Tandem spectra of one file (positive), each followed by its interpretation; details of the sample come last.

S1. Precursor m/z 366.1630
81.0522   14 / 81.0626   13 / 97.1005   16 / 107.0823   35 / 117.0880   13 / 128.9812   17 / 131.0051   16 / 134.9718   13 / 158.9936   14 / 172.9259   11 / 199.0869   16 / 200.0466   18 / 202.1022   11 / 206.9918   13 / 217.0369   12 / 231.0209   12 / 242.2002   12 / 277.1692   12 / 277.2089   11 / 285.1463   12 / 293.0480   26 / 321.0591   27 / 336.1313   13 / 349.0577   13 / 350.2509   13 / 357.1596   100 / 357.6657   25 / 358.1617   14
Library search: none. Formula: undetermined. By mass alone: 97.1005 C7H13+. RT 300 s.

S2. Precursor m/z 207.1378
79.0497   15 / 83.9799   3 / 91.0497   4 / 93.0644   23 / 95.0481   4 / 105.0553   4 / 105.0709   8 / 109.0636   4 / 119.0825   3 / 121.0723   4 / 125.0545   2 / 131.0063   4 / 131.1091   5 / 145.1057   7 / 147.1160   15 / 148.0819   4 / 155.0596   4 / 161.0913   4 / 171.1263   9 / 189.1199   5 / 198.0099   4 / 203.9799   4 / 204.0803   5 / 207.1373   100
Composition C13H19O2+; not identified further. RT 303 s.

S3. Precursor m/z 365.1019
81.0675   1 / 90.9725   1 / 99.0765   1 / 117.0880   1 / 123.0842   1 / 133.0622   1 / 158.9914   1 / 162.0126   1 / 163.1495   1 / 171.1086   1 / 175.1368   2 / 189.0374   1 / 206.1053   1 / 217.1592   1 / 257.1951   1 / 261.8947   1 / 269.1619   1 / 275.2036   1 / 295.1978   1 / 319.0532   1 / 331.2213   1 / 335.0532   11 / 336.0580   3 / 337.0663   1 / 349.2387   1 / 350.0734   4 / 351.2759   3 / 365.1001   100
C19H18NaO6+; most likely C19H18O6 as [M+Na]+. No structure assigned. This scan alone may not settle the call. (p = 0.77). RT 318 s.
Peaks:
  133.0622 C7H10NaO+
  158.9914 C5H3O6+
  335.0532 C17H12NaO6+ (C2H6 lost)
  337.0663 C17H14NaO6+ (C2H4 lost)
  365.1001 C19H18NaO6+ precursor

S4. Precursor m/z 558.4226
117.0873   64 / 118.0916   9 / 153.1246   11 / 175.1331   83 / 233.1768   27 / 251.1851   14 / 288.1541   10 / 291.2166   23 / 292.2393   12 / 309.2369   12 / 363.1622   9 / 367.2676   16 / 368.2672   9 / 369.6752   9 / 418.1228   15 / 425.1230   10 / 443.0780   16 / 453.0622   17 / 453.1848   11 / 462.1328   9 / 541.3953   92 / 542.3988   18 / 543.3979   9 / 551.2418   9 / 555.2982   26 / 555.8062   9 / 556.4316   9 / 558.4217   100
Ion formula probably C27H60NO10+. This ion alone may not settle the call. (p = 0.88). RT 319 s.
Peaks:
  175.1331 C9H19O3+
  251.1851 C12H27O5+
  291.2166 C15H31O5+
  367.2676 C18H39O7+
  541.3953 C27H57O10+ (NH3 lost)
  558.4217 C27H60NO10+ precursor

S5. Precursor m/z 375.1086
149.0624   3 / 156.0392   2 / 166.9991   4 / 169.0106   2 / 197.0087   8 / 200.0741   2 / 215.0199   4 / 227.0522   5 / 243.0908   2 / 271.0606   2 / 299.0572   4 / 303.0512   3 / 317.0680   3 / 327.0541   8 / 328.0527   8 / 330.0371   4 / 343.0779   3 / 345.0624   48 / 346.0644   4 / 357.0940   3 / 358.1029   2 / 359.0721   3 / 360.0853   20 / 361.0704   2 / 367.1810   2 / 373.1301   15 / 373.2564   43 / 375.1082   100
C19H19O8+; most likely C19H18O8 as [M+H]+. No structure assigned. Likely class: Flavonoids. (p = 0.96). RT 313 s.
Ranked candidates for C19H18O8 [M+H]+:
  COc1ccc(O)cc1-c1cc(=O)c2c(O)c(OC)c(OC)c(OC)c2o1, p=0.11
  Gardenin D, COc1ccc(-c2cc(=O)c3c(O)c(OC)c(OC)c(OC)c3o2)cc1O, p=0.09
  8-Methoxycirsilineol, COc1cc(-c2cc(=O)c3c(O)c(OC)c(OC)c(OC)c3o2)ccc1O, p=0.06
  not listed, p=0.74
Peaks:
  197.0087 C8H5O6+
  215.0199 C8H7O7+
  227.0522 C10H11O6+
  271.0606 C15H11O5+
  303.0512 C15H11O7+ (C4H8O lost)
  343.0779 C18H15O7+ (CH4O lost)
  345.0624 C17H13O8+ (C2H6 lost)
  357.0940 C19H17O7+ (H2O lost)
  359.0721 C18H15O8+ (CH4 lost)
  375.1082 C19H19O8+ precursor

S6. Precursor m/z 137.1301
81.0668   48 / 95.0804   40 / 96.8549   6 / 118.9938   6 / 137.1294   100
Composition C8H18Na+; not identified further. Possibly formed in the source. RT 313 s.

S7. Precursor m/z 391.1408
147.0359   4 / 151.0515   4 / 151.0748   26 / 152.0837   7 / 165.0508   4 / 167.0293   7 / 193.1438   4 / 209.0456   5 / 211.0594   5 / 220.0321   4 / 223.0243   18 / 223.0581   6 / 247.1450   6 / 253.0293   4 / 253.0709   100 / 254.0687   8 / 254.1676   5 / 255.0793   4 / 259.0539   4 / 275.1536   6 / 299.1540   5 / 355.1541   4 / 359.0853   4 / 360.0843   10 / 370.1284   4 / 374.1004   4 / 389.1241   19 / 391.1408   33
Ion formula probably C20H23O8+. This scan alone may not settle the call. (p = 0.86). RT 305 s.
Peaks:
  151.0748 C9H11O2+
  209.0456 C10H9O5+
  211.0594 C10H11O5+
  223.0243 C10H7O6+
  223.0581 C11H11O5+
  253.0709 C12H13O6+
  255.0793 C19H11O+
  391.1408 C20H23O8+ precursor

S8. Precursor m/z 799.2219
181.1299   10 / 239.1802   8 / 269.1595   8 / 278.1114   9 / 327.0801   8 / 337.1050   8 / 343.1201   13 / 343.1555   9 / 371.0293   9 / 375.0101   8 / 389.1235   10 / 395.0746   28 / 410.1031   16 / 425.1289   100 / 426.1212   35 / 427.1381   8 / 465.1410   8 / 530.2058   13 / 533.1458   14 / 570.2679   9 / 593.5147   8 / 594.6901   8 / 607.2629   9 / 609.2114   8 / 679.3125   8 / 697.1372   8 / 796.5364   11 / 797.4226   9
Ion formula probably C40H40NaO16+. This scan alone may not settle the call. (p = 0.88). RT 318 s.
Peaks:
  239.1802 C18H23+
  269.1595 C11H25O7+
  343.1201 C12H23O11+
  389.1235 C20H21O8+

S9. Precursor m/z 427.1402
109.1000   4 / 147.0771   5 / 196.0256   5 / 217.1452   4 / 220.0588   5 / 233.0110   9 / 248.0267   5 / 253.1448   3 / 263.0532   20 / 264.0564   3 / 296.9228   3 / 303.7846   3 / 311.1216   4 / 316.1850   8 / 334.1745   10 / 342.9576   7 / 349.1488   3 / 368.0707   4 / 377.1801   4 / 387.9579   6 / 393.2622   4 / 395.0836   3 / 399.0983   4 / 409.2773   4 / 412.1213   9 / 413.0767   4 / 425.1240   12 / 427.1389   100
Ion formula probably C21H24NaO8+. This scan alone may not settle the call. RT 309 s.

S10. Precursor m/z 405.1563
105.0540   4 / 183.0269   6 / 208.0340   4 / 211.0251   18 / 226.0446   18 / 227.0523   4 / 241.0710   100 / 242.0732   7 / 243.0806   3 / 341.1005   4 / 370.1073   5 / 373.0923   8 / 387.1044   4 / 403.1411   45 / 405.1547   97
C21H25O8+; most likely C21H24O8 as [M+H]+. No structure assigned. This scan alone may not settle the call. (p = 0.89). RT 309 s.
Ranked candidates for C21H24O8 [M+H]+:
  Citromitin, COc1ccc(C2CC(=O)c3c(OC)c(OC)c(OC)c(OC)c3O2)cc1OC, p=0.36
  COc1c(C)cc(C2CC(=O)c3c(OC)c(OC)c(OC)c(OC)c3O2)cc1O, p=0.06
  not listed, p=0.58
Peaks:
  183.0269 C8H7O5+
  227.0523 C10H11O6+
  241.0710 C11H13O6+
  341.1005 C19H17O6+ (C2H8O2 lost)
  405.1547 C21H25O8+ precursor

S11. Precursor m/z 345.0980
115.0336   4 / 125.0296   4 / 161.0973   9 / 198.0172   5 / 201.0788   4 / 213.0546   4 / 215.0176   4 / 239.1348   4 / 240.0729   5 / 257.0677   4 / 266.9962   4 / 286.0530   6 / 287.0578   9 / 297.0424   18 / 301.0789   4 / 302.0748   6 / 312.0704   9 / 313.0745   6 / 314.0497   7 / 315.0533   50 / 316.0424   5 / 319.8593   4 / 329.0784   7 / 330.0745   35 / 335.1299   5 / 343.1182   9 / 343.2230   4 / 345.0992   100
Composition C18H17O7+; not identified further. RT 308 s.

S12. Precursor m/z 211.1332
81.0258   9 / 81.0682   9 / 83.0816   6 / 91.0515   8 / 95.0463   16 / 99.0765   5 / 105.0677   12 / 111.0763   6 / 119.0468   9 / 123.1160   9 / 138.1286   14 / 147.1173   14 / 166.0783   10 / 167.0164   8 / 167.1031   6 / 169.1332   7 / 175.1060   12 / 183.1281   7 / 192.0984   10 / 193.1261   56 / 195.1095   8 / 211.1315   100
Ion formula probably C12H19O3+. RT 298 s.

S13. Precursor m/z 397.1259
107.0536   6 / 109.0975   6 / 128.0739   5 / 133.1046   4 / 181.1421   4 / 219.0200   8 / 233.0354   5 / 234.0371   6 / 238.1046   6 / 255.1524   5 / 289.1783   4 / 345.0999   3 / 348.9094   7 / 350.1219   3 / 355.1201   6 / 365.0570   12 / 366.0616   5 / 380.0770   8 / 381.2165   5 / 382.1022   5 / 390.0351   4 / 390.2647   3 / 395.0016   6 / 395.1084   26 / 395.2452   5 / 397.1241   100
Ion formula probably C20H22NaO7+. This scan alone may not settle the call. RT 296 s.

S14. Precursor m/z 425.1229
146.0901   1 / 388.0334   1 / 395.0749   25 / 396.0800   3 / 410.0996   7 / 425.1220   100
[M+Na]+ of C21H22O8, probably Nobiletin, COc1ccc(-c2cc(=O)c3c(OC)c(OC)c(OC)c(OC)c3o2)cc1OC. Likely class: Flavonoids. (p = 0.70). RT 317 s.
Ranked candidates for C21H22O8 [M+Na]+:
  Nobiletin, COc1ccc(-c2cc(=O)c3c(OC)c(OC)c(OC)c(OC)c3o2)cc1OC, p=0.70
  not listed, p=0.30
Peaks:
  395.0749 C19H16NaO8+ (C2H6 lost)
  425.1220 C21H22NaO8+ precursor

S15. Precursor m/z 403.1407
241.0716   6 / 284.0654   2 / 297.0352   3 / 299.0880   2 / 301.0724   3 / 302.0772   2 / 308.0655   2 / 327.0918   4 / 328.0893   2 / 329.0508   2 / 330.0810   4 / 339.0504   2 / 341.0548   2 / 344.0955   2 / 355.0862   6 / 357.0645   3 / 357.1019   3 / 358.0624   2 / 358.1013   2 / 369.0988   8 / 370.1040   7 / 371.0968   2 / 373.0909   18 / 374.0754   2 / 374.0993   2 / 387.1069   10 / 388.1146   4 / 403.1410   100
C21H23O8+; most likely C21H22O8 as [M+H]+. No structure assigned. Likely class: Flavonoids. (p = 0.88). RT 307 s.
Ranked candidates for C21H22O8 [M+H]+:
  Hexamethylquercetagetin, COc1ccc(-c2oc3cc(OC)c(OC)c(OC)c3c(=O)c2OC)cc1OC, p=0.10
  Bannamurpanisin, COc1cc(-c2cc(=O)c3c(OC)cc(OC)c(OC)c3o2)cc(OC)c1OC, p=0.03
  not listed, p=0.87
Peaks:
  241.0716 C11H13O6+
  299.0880 C17H15O5+
  301.0724 C16H13O6+
  369.0988 C20H17O7+ (CH6O lost)
  373.0909 C19H17O8+ (C2H6 lost)
  387.1069 C20H19O8+ (CH4 lost)
  403.1410 C21H23O8+ precursor

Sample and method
Organism: Citrus sinensis
Mass spectrometer: maXis 4G
Material: leaf
Extract: ethanol (100%)
Study: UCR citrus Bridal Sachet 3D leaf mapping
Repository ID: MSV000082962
